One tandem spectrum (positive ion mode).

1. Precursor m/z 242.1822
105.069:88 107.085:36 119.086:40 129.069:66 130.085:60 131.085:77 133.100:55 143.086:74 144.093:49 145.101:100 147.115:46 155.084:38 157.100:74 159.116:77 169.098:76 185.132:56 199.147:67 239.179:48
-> No formula scored well. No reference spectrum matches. tR 5.7 min.

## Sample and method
Listed for the study as a whole: Homo sapiens, Rattus norvegicus
Instrument: maXis
Preparation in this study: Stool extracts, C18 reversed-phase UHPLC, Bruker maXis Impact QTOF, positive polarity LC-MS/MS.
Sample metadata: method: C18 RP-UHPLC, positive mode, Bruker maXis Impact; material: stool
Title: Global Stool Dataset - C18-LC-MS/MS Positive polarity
